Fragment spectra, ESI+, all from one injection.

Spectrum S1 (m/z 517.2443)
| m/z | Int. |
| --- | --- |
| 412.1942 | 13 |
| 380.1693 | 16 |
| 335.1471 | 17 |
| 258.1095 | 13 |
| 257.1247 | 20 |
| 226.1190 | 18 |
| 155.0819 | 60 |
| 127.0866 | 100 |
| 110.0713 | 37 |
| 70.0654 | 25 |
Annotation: Low-mass fragments fit 70.0654 C4H8N+. RT = 25 s

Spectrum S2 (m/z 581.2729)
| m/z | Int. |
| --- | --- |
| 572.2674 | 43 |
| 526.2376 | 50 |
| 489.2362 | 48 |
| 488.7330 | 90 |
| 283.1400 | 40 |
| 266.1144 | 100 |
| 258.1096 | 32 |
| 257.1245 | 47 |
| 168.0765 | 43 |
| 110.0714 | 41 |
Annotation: Unknown. RT = 42 s

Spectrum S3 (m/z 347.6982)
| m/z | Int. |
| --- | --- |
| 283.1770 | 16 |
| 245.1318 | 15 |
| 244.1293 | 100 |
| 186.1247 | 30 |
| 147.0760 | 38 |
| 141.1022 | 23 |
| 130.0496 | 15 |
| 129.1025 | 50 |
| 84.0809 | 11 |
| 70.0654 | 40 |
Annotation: Low-mass fragments fit 84.0809 C5H10N+, 70.0654 C4H8N+. RT = 36 s

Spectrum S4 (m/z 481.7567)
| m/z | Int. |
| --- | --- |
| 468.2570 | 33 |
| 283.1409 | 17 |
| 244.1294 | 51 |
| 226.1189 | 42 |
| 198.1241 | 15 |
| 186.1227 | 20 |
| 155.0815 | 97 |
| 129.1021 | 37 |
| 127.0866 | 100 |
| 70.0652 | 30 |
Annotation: Low-mass fragments fit 70.0652 C4H8N+. RT = 45 s

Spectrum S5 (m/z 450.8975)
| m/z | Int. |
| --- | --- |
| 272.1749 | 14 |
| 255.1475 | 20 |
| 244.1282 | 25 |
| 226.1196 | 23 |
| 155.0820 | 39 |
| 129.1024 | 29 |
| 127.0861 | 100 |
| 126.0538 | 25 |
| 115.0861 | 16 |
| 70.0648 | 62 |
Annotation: Low-mass fragments fit 115.0861 C5H11N2O+, 70.0648 C4H8N+. RT = 49 s

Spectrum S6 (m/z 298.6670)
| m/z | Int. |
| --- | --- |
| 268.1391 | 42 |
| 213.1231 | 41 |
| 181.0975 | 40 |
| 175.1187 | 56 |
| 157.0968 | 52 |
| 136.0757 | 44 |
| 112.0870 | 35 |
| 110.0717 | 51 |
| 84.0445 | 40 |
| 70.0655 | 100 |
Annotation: Low-mass fragments fit 70.0655 C4H8N+. RT = 31 s

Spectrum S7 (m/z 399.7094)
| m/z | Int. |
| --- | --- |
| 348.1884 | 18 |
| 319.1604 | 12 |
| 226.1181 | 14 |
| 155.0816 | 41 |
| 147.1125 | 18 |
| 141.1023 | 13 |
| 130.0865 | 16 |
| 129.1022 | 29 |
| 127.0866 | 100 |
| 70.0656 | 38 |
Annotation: Low-mass fragments fit 70.0656 C4H8N+. RT = 22 s

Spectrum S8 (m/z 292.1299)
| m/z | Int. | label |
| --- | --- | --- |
| 170.0595 | 20 | C11H8NO+ (C3H10N2O3 lost) |
| 160.0958 | 7 |  |
| 159.0918 | 100 | C10H11N2+ (C4H7NO4 lost) |
| 144.0809 | 36 | C10H10N+ (C4H8N2O4 lost) |
| 142.0643 | 12 | C10H8N+ (C4H10N2O4 lost) |
| 132.0807 | 45 | C9H10N+ (C5H8N2O4 lost) |
| 131.0691 | 6 |  |
| 130.0646 | 28 | C9H8N+ (C5H10N2O4 lost) |
| 129.1045 | 6 |  |
| 110.0718 | 17 | C5H8N3+ (C9H10O4 lost) |
Annotation: [M+H]+ of C14H17N3O4; probably Trp-Ser, NC(Cc1c[nH]c2ccccc12)C(=O)NC(CO)C(=O)O or a near isomer. Likely class: Carboxylic acids and derivatives. (p = 0.74). RT = 58 s.
Ranked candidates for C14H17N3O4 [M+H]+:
  0.74 Trp-Ser, NC(Cc1c[nH]c2ccccc12)C(=O)NC(CO)C(=O)O
  0.26 not listed

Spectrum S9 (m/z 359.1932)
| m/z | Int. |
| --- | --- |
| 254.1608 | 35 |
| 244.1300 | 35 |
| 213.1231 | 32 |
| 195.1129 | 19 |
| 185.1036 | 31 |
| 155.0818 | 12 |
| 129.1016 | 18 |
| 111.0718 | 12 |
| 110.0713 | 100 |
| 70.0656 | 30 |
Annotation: Low-mass fragments fit 70.0656 C4H8N+. RT = 59 s

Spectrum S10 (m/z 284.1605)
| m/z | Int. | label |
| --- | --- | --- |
| 213.1231 | 15 | C10H17N2O3+ (C3H5NO lost) |
| 169.0975 | 2 |  |
| 153.0578 | 5 |  |
| 152.0564 | 100 |  |
| 141.1020 | 8 | C7H13N2O+ (C6H9NO3 lost) |
| 135.0302 | 13 |  |
| 116.0703 | 6 | C5H10NO2+ (C8H12N2O2 lost) |
| 110.0709 | 8 | C5H8N3+ (C8H14O4 lost) |
| 110.0349 | 3 |  |
| 70.0650 | 9 | C4H8N+ |
Annotation: [M+H]+ of C13H21N3O4; probably Ala-Pro-Pro, CC(N)C(=O)N1CCCC1C(=O)N1CCCC1C(=O)O or a near isomer. (p = 0.77). RT = 29 s.
Ranked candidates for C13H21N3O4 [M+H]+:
  0.77 Ala-Pro-Pro, CC(N)C(=O)N1CCCC1C(=O)N1CCCC1C(=O)O
  0.23 not listed

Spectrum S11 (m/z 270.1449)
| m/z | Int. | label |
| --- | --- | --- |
| 213.1232 | 13 | C10H17N2O3+ (C2H3NO lost) |
| 155.0811 | 15 | C7H11N2O2+ (C5H9NO2 lost) |
| 137.0459 | 51 |  |
| 136.0615 | 100 | C4H10NO4+ (C8H10N2 lost) |
| 128.0892 | 4 |  |
| 127.0864 | 87 | C6H11N2O+ (C6H9NO3 lost) |
| 119.0349 | 6 | C4H7O4+ (C8H13N3 lost) |
| 116.0704 | 12 | C5H10NO2+ (C7H10N2O2 lost) |
| 110.0716 | 10 | C5H8N3+ (C7H12O4 lost) |
| 70.0654 | 61 | C4H8N+ |
Annotation: [M+H]+ of C12H19N3O4; probably Gly-Pro-Pro, NCC(=O)N1CCCC1C(=O)N1CCCC1C(=O)O or a near isomer. (p = 0.72). RT = 28 s.
Ranked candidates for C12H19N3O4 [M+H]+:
  0.72 Gly-Pro-Pro, NCC(=O)N1CCCC1C(=O)N1CCCC1C(=O)O
  0.28 not listed

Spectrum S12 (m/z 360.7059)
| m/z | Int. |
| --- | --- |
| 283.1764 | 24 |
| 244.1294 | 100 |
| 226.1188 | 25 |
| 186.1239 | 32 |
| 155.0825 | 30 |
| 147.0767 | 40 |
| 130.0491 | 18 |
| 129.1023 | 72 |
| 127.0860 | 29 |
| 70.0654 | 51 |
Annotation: Low-mass fragments fit 70.0654 C4H8N+. RT = 43 s

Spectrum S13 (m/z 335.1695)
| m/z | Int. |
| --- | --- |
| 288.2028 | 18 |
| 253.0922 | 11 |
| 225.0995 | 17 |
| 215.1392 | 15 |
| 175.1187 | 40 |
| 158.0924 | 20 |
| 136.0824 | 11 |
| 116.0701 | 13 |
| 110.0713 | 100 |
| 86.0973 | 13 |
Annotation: Low-mass fragments fit 116.0701 C5H10NO2+, 86.0973 C5H12N+. RT = 36 s

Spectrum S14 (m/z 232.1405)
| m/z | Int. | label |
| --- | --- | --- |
| 232.1416 | 32 | precursor |
| 175.1184 | 51 | C6H15N4O2+ (C2H3NO lost) |
| 173.0921 | 48 | C7H13N2O3+ (CH5N3 lost) |
| 158.0921 | 71 | C6H12N3O2+ (C2H6N2O lost) |
| 116.0706 | 87 | C5H10NO2+ (C3H8N4O lost) |
| 115.0863 | 32 | C5H11N2O+ (C3H7N3O2 lost) |
| 112.0872 | 35 | C5H10N3+ (C3H8N2O3 lost) |
| 110.0713 | 100 | C5H8N3+ (C3H10N2O3 lost) |
| 100.0759 | 54 | C5H10NO+ (C3H8N4O2 lost) |
| 70.0652 | 44 | C4H8N+ (C4H10N4O3 lost) |
Annotation: [M+H]+ of C8H17N5O3; a weak lead is Gly-Arg, N=C(N)NCCCC(NC(=O)CN)C(=O)O or something close to it. (p = 0.54). RT = 24 s.
Ranked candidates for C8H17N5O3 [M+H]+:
  0.54 Gly-Arg, N=C(N)NCCCC(NC(=O)CN)C(=O)O
  0.46 not listed

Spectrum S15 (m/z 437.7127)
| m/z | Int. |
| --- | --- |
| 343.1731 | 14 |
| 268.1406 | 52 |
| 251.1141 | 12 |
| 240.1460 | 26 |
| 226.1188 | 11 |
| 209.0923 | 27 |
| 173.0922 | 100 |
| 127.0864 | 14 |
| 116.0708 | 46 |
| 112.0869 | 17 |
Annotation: Low-mass fragments fit 116.0708 C5H10NO2+. RT = 54 s

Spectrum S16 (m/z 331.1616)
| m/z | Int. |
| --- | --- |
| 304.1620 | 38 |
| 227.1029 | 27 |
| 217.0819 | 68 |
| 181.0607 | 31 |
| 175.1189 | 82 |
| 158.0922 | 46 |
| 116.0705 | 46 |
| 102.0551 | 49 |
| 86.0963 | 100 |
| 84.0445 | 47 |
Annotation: Low-mass fragments fit 116.0705 C5H10NO2+, 102.0551 C4H8NO2+, 86.0963 C5H12N+. RT = 36 s

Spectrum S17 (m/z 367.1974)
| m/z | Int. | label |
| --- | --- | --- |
| 270.1440 | 7 | C12H20N3O4+ (C5H7NO lost) |
| 252.1346 | 6 | C12H18N3O3+ (C5H9NO2 lost) |
| 213.1232 | 52 | C10H17N2O3+ (C7H10N2O2 lost) |
| 173.0914 | 8 | C7H13N2O3+ (C10H14N2O2 lost) |
| 155.0811 | 68 | C7H11N2O2+ |
| 128.0894 | 8 |  |
| 127.0863 | 100 | C6H11N2O+ |
| 116.0701 | 8 | C5H10NO2+ |
| 110.0709 | 7 | C5H8N3+ |
| 70.0653 | 26 | C4H8N+ |
Annotation: [M+H]+ of C17H26N4O5; a weak lead is NCC(=O)N1CCCC1C(=O)N1CCCC1C(=O)N1CCCC1C(=O)O or something close to it. Likely class: Polypeptides. (p = 0.65). RT = 34 s.
Ranked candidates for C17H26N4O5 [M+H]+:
  0.65 NCC(=O)N1CCCC1C(=O)N1CCCC1C(=O)N1CCCC1C(=O)O
  0.35 not listed

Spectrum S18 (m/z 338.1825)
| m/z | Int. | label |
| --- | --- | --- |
| 338.1829 | 2 | precursor |
| 175.1189 | 5 | C6H15N4O2+ (C9H9NO2 lost) |
| 170.0375 | 10 |  |
| 169.0355 | 100 | C5H5N4O3+ (C10H19NO lost) |
| 158.0914 | 2 |  |
| 152.0091 | 9 |  |
| 141.0409 | 12 | C4H5N4O2+ (C11H19NO2 lost) |
| 136.0757 | 10 | C8H10NO+ |
| 126.0296 | 5 | C4H4N3O2+ |
| 110.0714 | 6 | C5H8N3+ |
Annotation: Ion formula probably C15H24N5O4+. (p = 0.67). RT = 19 s

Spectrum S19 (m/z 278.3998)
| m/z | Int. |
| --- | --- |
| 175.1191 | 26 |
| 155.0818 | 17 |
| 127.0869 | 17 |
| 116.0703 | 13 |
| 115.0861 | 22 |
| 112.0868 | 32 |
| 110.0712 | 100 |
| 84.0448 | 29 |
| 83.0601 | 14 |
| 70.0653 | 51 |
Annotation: Low-mass fragments fit 70.0653 C4H8N+. RT = 34 s

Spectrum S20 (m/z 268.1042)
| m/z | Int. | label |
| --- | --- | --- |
| 213.1230 | 2 |  |
| 155.0814 | 3 |  |
| 137.0460 | 11 | C5H5N4O+ (C5H9NO3 lost) |
| 136.0617 | 100 | C5H6N5+ protonated adenine |
| 131.0017 | 2 |  |
| 127.0865 | 15 | C6H11N2O+ (C4H3N3O3 lost) |
| 119.0348 | 3 |  |
| 116.0704 | 2 |  |
| 110.0713 | 5 | C5H8N3+ (C5H6N2O4 lost) |
| 70.0652 | 11 | C4H8N+ (C6H6N4O4 lost) |
Annotation: [M+H]+ of C10H13N5O4, probably Adenosine, Nc1ncnc2c1ncn2C1OC(CO)C(O)C1O. (p = 0.89). RT = 27 s.
Ranked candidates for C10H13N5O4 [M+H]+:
  0.89 Adenosine, Nc1ncnc2c1ncn2C1OC(CO)C(O)C1O
  0.11 not listed

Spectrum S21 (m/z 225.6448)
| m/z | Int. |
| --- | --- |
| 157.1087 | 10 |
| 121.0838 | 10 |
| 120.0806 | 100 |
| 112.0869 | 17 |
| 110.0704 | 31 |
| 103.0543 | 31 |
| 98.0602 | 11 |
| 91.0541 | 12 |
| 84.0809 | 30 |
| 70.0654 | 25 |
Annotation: Unassigned. RT = 28 s

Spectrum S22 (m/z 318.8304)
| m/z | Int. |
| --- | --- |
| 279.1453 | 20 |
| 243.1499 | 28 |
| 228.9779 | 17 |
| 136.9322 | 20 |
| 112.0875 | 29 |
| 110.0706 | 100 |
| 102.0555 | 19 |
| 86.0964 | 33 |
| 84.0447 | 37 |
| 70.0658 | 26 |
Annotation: Low-mass fragments fit 102.0555 C4H8NO2+, 86.0964 C5H12N+, 70.0658 C4H8N+. RT = 56 s

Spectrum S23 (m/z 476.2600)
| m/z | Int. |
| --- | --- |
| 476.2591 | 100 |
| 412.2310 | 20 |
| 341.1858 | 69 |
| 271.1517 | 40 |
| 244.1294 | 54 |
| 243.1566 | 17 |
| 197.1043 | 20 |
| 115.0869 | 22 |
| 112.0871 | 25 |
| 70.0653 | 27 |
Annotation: Low-mass fragments fit 115.0869 C5H11N2O+, 70.0653 C4H8N+. RT = 46 s

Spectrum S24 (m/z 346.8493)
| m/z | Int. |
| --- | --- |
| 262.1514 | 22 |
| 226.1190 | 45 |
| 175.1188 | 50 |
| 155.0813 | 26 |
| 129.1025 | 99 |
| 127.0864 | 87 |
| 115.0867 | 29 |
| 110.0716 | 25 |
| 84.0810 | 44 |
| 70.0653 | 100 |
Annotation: Low-mass fragments fit 115.0867 C5H11N2O+, 84.0810 C5H10N+, 70.0653 C4H8N+. RT = 21 s

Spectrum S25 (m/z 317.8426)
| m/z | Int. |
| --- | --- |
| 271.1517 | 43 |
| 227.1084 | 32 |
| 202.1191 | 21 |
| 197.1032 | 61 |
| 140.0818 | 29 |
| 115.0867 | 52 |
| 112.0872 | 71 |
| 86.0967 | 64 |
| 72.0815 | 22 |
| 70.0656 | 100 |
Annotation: Low-mass fragments fit 115.0867 C5H11N2O+, 86.0967 C5H12N+, 72.0815 C4H10N+, 70.0656 C4H8N+. RT = 47 s

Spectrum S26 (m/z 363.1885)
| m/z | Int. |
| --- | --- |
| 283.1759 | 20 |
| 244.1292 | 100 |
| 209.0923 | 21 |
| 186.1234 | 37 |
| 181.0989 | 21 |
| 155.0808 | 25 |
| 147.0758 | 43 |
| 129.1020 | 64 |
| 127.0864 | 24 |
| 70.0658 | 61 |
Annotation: Low-mass fragments fit 70.0658 C4H8N+. RT = 41 s

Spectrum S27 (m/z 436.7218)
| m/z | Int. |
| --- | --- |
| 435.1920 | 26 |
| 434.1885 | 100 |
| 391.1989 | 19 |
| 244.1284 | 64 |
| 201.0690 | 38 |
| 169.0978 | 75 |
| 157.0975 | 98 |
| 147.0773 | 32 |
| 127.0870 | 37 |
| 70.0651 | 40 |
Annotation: Low-mass fragments fit 70.0651 C4H8N+. RT = 39 s

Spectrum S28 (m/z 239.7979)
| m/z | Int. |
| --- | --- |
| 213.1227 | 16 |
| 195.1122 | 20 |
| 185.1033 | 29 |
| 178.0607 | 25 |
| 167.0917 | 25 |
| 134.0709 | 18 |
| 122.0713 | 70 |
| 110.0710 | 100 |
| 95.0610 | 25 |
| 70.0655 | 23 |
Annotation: No confident match or formula. RT = 59 s

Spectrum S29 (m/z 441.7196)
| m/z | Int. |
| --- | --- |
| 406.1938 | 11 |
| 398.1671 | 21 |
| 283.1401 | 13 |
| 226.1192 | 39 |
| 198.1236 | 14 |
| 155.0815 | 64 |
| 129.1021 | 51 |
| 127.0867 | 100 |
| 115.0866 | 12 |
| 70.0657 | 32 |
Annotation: Low-mass fragments fit 115.0866 C5H11N2O+, 70.0657 C4H8N+. RT = 24 s

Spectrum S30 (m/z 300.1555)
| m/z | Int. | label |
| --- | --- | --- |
| 214.1267 | 6 |  |
| 213.1232 | 68 | C10H17N2O3+ (C3H5NO2 lost) |
| 185.0925 | 16 | C8H13N2O3+ (C5H9NO2 lost) |
| 158.1002 | 6 |  |
| 157.0974 | 100 | C7H13N2O2+ (C6H9NO3 lost) |
| 139.0866 | 6 | C7H11N2O+ (C6H11NO4 lost) |
| 136.0765 | 6 | C8H10NO+ (C5H12N2O4 lost) |
| 116.0703 | 28 | C5H10NO2+ (C8H12N2O3 lost) |
| 110.0712 | 23 | C5H8N3+ (C8H14O5 lost) |
| 70.0655 | 51 | C4H8N+ |
Annotation: [M+H]+ of C13H21N3O5; probably Ser-Pro-Pro, NC(CO)C(=O)N1CCCC1C(=O)N1CCCC1C(=O)O or a near isomer. (p = 0.77). RT = 26 s.
Ranked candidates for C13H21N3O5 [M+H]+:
  0.77 Ser-Pro-Pro, NC(CO)C(=O)N1CCCC1C(=O)N1CCCC1C(=O)O
  0.23 not listed

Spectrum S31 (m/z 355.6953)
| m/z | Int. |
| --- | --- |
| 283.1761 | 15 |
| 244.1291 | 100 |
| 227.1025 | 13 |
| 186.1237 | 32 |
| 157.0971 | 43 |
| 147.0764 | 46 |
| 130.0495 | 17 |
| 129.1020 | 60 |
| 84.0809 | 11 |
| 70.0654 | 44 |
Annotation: Low-mass fragments fit 84.0809 C5H10N+, 70.0654 C4H8N+. RT = 33 s

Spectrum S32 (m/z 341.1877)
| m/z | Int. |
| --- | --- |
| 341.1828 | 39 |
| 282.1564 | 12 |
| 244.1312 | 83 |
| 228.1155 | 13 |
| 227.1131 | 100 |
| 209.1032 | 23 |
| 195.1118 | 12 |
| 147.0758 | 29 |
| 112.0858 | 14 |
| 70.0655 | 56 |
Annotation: Low-mass fragments fit 70.0655 C4H8N+. RT = 35 s

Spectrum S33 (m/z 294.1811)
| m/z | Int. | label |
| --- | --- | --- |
| 277.1552 | 7 | C15H21N2O3+ (NH3 lost) |
| 216.0654 | 14 |  |
| 165.0543 | 12 | C9H9O3+ (C6H15N3 lost) |
| 136.0754 | 22 | C8H10NO+ (C7H14N2O2 lost) |
| 129.1027 | 8 | C6H13N2O+ (C9H11NO2 lost) |
| 123.0438 | 10 | C7H7O2+ (C8H17N3O lost) |
| 120.0807 | 9 | C8H10N+ (C7H14N2O3 lost) |
| 110.0715 | 7 | C5H8N3+ (C10H16O3 lost) |
| 107.0500 | 11 | C7H7O+ (C8H17N3O2 lost) |
| 84.0810 | 100 | C5H10N+ |
Annotation: [M+H]+ of C15H23N3O3; a weak lead is Lysylphenylalanine, NCCCCC(N)C(=O)NC(Cc1ccccc1)C(=O)O or something close to it. (p = 0.56). RT = 33 s.
Ranked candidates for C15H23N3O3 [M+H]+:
  0.56 Lysylphenylalanine, NCCCCC(N)C(=O)NC(Cc1ccccc1)C(=O)O
  0.06 phenylalanyllysine, NCCCCC(NC(=O)C(N)Cc1ccccc1)C(=O)O
  0.38 not listed

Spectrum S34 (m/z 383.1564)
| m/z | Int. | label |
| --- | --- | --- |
| 320.1229 | 29 | C15H18N3O5+ (CH5NO2 lost) |
| 262.0711 | 34 | C13H12NO5+ (C3H11N3O2 lost) |
| 216.0656 | 48 | C12H10NO3+ (C4H13N3O4 lost) |
| 202.0817 | 28 | C7H12N3O4+ (C9H11NO3 lost) |
| 185.0558 | 39 | C7H9N2O4+ (C9H14N2O3 lost) |
| 174.0873 | 25 | C6H12N3O3+ |
| 165.0544 | 39 | C9H9O3+ |
| 157.0612 | 100 | C6H9N2O3+ |
| 136.0755 | 65 | C8H10NO+ |
| 115.0503 | 90 | C4H7N2O2+ |
Annotation: [M+H]+ of C16H22N4O7; probably Ser-Asn-Tyr, NC(=O)CC(NC(=O)C(N)CO)C(=O)NC(Cc1ccc(O)cc1)C(=O)O or a near isomer. (p = 0.70). RT = 37 s.
Ranked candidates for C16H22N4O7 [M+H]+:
  0.70 Ser-Asn-Tyr, NC(=O)CC(NC(=O)C(N)CO)C(=O)NC(Cc1ccc(O)cc1)C(=O)O
  0.30 not listed

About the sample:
Source: Homo sapiens
Instrument: maXis
Preparation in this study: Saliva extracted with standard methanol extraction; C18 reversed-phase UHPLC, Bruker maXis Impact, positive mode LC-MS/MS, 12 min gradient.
Extract: methanol
Material: saliva
Time: time point 9
Dataset: SEED - Saliva Metabolomics
Keywords: SEED, Saliva
MassIVE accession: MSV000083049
